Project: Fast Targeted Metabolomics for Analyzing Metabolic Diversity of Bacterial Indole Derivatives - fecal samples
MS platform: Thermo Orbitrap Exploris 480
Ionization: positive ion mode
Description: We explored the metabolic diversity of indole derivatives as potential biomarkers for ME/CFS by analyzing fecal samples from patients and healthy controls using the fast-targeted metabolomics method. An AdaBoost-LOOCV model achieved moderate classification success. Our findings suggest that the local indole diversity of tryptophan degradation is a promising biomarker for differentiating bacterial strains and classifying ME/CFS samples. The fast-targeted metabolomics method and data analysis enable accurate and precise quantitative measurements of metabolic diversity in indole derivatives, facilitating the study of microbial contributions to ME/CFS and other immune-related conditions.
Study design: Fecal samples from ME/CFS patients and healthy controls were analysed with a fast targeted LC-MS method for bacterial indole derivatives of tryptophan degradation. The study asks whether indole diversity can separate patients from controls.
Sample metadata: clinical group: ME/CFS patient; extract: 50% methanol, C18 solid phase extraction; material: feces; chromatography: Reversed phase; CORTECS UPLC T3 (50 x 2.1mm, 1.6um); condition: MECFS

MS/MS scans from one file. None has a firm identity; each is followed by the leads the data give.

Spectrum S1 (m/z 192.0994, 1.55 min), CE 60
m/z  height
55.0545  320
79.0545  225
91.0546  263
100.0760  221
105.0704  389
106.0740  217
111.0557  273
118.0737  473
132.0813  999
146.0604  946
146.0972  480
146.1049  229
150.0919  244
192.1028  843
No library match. Formula: undetermined. By mass alone: 150.0919 C9H12NO+, 146.0604 C9H8NO+, 100.0760 C5H10NO+, 79.0545 C6H7+, 55.0545 C4H7+.

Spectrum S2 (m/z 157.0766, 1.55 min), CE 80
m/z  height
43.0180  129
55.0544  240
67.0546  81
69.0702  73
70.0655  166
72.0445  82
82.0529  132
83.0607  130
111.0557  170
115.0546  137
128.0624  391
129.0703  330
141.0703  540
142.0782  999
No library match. Formula: undetermined. By mass alone: 129.0703 C10H9+, 115.0546 C9H7+, 69.0702 C5H9+, 67.0546 C5H7+, 55.0544 C4H7+.

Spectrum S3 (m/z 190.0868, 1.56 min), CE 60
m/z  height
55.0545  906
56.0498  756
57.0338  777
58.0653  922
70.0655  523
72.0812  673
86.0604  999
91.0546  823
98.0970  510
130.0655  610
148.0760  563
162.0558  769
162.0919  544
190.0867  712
Ion formula probably C11H12NO2+. Confidence 0.89.
Structure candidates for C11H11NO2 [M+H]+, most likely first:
  3-ethyl-3-phenylazetidine-2,4-dione, CCC1(c2ccccc2)C(=O)NC1=O (0.17)
  something else (0.83)
Peak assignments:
  m/z 55.0545 C4H7+
  m/z 56.0498 C3H6N+
  m/z 57.0338 C3H5O+
  m/z 58.0653 C3H8N+
  m/z 70.0655 C4H8N+
  m/z 86.0604 C4H8NO+
  m/z 91.0546 C7H7+
  m/z 130.0655 C9H8N+
  m/z 148.0760 C9H10NO+
  m/z 162.0558 C9H8NO2+
  m/z 162.0919 C10H12NO+
  m/z 190.0867 C11H12NO2+ precursor
